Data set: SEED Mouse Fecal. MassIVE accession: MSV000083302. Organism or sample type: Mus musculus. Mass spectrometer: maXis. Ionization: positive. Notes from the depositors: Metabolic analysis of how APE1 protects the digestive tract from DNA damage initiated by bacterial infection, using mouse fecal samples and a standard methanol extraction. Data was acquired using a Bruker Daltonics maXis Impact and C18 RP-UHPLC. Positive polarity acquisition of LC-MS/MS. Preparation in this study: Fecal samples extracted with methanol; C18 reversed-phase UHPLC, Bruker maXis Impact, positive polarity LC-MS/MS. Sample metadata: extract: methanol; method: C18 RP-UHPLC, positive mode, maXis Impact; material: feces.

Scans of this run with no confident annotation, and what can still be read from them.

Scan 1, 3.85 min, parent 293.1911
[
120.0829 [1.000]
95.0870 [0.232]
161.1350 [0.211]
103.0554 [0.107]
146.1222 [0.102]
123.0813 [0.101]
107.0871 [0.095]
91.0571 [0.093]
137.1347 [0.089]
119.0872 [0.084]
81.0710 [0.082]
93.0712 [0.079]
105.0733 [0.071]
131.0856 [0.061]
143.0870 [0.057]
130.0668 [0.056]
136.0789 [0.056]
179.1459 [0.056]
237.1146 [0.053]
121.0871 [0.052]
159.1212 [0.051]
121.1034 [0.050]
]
By mass alone: 137.1347 C10H17+, 121.1034 C9H13+, 107.0871 C8H11+, 95.0870 C7H11+, 93.0712 C7H9+, 81.0710 C6H9+. No formula scored well. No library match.

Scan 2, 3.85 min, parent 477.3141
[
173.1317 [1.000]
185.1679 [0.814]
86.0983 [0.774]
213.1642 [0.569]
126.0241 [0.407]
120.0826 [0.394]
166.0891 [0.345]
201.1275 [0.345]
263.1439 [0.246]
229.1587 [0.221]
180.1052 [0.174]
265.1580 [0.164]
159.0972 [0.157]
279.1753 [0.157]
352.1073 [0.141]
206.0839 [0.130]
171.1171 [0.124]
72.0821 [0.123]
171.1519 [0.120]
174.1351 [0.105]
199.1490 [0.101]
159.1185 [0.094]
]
By mass alone: 171.1519 C9H19N2O+, 86.0983 C5H12N+, 72.0821 C4H10N+. Possible markers: 86.0983 (leucine or isoleucine immonium). No formula scored well. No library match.

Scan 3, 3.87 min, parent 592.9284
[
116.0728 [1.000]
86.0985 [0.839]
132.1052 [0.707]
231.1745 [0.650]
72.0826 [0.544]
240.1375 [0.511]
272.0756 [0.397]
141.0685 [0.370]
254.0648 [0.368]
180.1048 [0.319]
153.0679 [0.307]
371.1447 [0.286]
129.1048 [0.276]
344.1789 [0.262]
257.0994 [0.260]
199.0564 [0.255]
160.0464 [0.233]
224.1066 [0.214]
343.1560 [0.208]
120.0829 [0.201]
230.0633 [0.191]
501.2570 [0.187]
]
By mass alone: 116.0728 C5H10NO2+, 86.0985 C5H12N+, 72.0826 C4H10N+. Possible markers: 86.0985 (leucine or isoleucine immonium). No formula scored well. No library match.

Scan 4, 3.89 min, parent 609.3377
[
344.1793 [1.000]
343.1722 [0.639] "C24H23O2+"
609.3383 [0.475] "C33H45N4O7+ precursor"
345.1832 [0.245]
468.2581 [0.224] "C31H34NO3+ (loss of C2H11N3O4)"
485.2606 [0.137] "C28H37O7+ (loss of C5H8N4)"
486.2656 [0.070]
469.2619 [0.066]
607.3228 [0.066]
]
Tentative composition C33H45N4O7+.

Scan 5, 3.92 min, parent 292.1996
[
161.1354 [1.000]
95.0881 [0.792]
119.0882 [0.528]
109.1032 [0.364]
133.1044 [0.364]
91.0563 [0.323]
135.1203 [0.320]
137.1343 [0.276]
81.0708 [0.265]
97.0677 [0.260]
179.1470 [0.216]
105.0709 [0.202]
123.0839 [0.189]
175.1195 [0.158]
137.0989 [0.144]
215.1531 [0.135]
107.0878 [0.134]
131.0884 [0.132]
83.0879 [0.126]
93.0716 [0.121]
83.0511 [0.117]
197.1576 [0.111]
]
By mass alone: 137.1343 C10H17+, 109.1032 C8H13+, 107.0878 C8H11+, 93.0716 C7H9+, 83.0511 C5H7O+, 81.0708 C6H9+. No formula scored well. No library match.

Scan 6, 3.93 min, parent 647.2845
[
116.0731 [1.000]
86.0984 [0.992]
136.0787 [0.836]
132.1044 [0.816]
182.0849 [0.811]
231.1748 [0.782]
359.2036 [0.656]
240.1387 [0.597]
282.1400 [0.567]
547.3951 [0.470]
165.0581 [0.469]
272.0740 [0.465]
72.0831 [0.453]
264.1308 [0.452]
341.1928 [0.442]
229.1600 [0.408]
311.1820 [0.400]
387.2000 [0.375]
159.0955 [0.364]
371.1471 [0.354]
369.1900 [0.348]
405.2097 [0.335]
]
By mass alone: 132.1044 C6H14NO2+, 116.0731 C5H10NO2+, 86.0984 C5H12N+. Possible markers: 86.0984 (leucine or isoleucine immonium). No formula scored well. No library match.

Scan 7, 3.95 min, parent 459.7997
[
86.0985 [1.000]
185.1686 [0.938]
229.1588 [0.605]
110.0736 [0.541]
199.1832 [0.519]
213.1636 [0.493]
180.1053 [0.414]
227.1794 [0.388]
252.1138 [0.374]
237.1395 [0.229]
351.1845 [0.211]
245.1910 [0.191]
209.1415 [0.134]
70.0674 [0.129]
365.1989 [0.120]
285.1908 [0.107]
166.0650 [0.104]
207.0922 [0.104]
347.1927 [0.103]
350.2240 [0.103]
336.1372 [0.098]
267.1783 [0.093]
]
By mass alone: 86.0985 C5H12N+, 70.0674 C4H8N+. Possible markers: 86.0985 (leucine or isoleucine immonium). No formula scored well. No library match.

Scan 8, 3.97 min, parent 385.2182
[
220.1366 [1.000] "C13H18NO2+ (loss of C9H11NO2)"
237.1636 [0.467]
149.0622 [0.461] "C9H9O2+"
121.0668 [0.305] "C8H9O+"
221.1399 [0.149]
72.0827 [0.074] "C4H10N+"
238.1665 [0.065]
107.0508 [0.060] "C7H7O+"
150.0655 [0.055]
]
Tentative composition C22H29N2O4+. A better scan would help confirm this.

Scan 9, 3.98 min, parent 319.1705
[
148.0783 [1.000] "C9H10NO+ (loss of C8H13NO3)"
166.0891 [0.698]
194.0842 [0.583] "C10H12NO3+ (loss of C7H11NO)"
176.0732 [0.192] "C10H10NO2+ (loss of C7H13NO2)"
134.0618 [0.162] "C8H8NO+ (loss of C9H15NO3)"
149.0829 [0.132]
135.0699 [0.104]
124.0775 [0.084] "C7H10NO+ (loss of C10H13NO3)"
136.0784 [0.078]
106.0675 [0.070] "C7H8N+"
195.0892 [0.056]
259.1484 [0.053] "C15H19N2O2+ (loss of C2H4O2)"
150.0929 [0.049] "C9H12NO+ (loss of C8H11NO3)"
167.0922 [0.049]
231.1530 [0.046] "C14H19N2O+ (loss of C3H4O3)"
]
C17H23N2O4+; most likely C17H22N2O4 as [M+H]+. No structure assigned.

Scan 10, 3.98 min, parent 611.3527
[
611.3522 [1.000] "C33H47N4O7+ precursor"
345.1861 [0.780]
470.2722 [0.700]
486.2669 [0.628]
462.2738 [0.355] "C28H36N3O3+ (loss of C5H11NO4)"
344.1776 [0.288] "C22H22N3O+"
487.2698 [0.207]
471.2746 [0.207]
343.1708 [0.199]
609.3370 [0.186]
346.1902 [0.180]
337.2587 [0.103]
463.2768 [0.079]
480.2843 [0.074] "C28H38N3O4+ (loss of C5H9NO3)"
484.2515 [0.071]
180.1049 [0.059]
466.2392 [0.051]
166.0889 [0.048] "C9H12NO2+"
488.2723 [0.037]
591.3271 [0.035]
498.2945 [0.034] "C28H40N3O5+ (loss of C5H7NO2)"
469.2634 [0.033]
]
Tentative composition C33H47N4O7+. A better scan would help confirm this.

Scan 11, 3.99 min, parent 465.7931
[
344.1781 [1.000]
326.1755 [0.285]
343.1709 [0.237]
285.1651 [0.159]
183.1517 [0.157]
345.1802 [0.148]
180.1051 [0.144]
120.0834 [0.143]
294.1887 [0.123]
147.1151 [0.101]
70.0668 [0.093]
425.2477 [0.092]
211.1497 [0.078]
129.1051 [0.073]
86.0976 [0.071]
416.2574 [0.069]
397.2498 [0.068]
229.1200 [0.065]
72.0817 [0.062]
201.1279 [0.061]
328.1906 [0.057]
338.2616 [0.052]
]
By mass alone: 86.0976 C5H12N+, 72.0817 C4H10N+, 70.0668 C4H8N+. No formula scored well. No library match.

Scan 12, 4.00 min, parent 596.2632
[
462.2731 [1.000]
337.2575 [0.502]
463.2764 [0.302]
319.2467 [0.168]
126.0239 [0.160] "C2H8NO3S+"
227.1467 [0.141]
338.2610 [0.138]
208.0667 [0.119] "C7H14NO4S+"
464.2746 [0.084]
209.1362 [0.075] "C13H21S+"
480.2841 [0.072]
213.1669 [0.071]
199.1512 [0.063]
320.2502 [0.055]
227.1828 [0.052]
241.1987 [0.049]
]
[M+H]+ of C26H45NO10S2; a weak lead is 3-Sulfocholyltaurine, CC(CCC(=O)NCCS(=O)(=O)O)C1CCC2C3C(O)CC4CC(OS(=O)(=O)O)CCC4(C)C3CC(O)C12C or something close to it.
Possible structures for C26H45NO10S2 [M+H]+ (probability): 3-Sulfocholyltaurine, CC(CCC(=O)NCCS(=O)(=O)O)C1CCC2C3C(O)CC4CC(OS(=O)(=O)O)CCC4(C)C3CC(O)C12C 40% | CC(CCC(=O)NCCS(=O)(=O)O)C1CCC2C3C(OS(=O)(=O)O)CC4CC(O)CCC4(C)C3CC(O)C12C 13% | CC(CCC(=O)NCCS(=O)(=O)O)C1CCC2C3C(OS(=O)(=O)O)C(O)C4CC(O)CCC4(C)C3CCC12C 6% | other 41%

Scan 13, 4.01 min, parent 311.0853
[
156.0791 [1.000]
156.0138 [0.392] "C6H6NO2S+ (loss of C6H9N3O2)"
108.0462 [0.338] "C6H6NO+"
311.0848 [0.204] "C12H15N4O4S+ precursor"
92.0513 [0.171] "C6H6N+"
245.1067 [0.154] "C12H13N4O2+ (loss of H2O2S)"
154.0634 [0.103]
218.0262 [0.090]
173.0609 [0.084]
155.0709 [0.076] "C8H11O3+ (loss of C4H4N4OS)"
157.0826 [0.057]
230.0832 [0.049]
]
[M+H]+ of C12H14N4O4S; best candidate, uncertain: Sulfadimethoxine, COc1cc(NS(=O)(=O)c2ccc(N)cc2)nc(OC)n1. A better scan would help confirm this.
Possible structures for C12H14N4O4S [M+H]+ (probability): Sulfadimethoxine, COc1cc(NS(=O)(=O)c2ccc(N)cc2)nc(OC)n1 66% | sulphamoprine, COc1cc(OC)nc(NS(=O)(=O)c2ccc(N)cc2)n1 8% | Sulfadoxine, COc1ncnc(NS(=O)(=O)c2ccc(N)cc2)c1OC 4% | other 22%

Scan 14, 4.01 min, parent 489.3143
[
229.1581 [1.000]
233.1682 [0.760] "C14H21N2O+"
120.0825 [0.712] "C8H10N+"
86.0976 [0.331] "C5H12N+"
261.1627 [0.283]
199.1828 [0.177] "C11H23N2O+"
234.1735 [0.173]
230.1613 [0.158]
70.0664 [0.138] "C4H8N+"
227.1784 [0.119]
263.1419 [0.101]
116.0722 [0.100] "C5H10NO2+"
166.0891 [0.096]
180.1065 [0.092]
345.1492 [0.076] "C18H21N2O5+ (loss of C8H20N2)"
136.0777 [0.073] "C8H10NO+"
215.1469 [0.070]
265.1620 [0.068] "C19H21O+"
349.1438 [0.062]
159.0928 [0.061] "C10H11N2+"
201.1276 [0.061] "C14H17O+"
487.3516 [0.060]
]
C26H41N4O5+; most likely C26H40N4O5 as [M+H]+. No structure assigned. A better scan would help confirm this.
Possible structures for C26H40N4O5 [M+H]+ (probability): CCC(C)C(NC(=O)C(N)CC(C)C)C(=O)N1CCCC1C(=O)NC(Cc1ccccc1)C(=O)O (in silico) 5% | CCC(C)C(N)C(=O)NC(C(=O)N1CCCC1C(=O)NC(Cc1ccccc1)C(=O)O)C(C)CC (in silico) 3% | CC(C)CC(N)C(=O)NC(CC(C)C)C(=O)N1CCCC1C(=O)NC(Cc1ccccc1)C(=O)O (in silico) 3% | CCC(C)C(N)C(=O)NC(CC(C)C)C(=O)N1CCCC1C(=O)NC(Cc1ccccc1)C(=O)O (in silico) 3% | other 86%

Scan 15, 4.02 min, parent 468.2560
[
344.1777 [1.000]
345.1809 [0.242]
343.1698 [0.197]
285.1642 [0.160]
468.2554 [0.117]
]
Tentative formulas, best first: C24H39NO6P+, score 0.09. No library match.
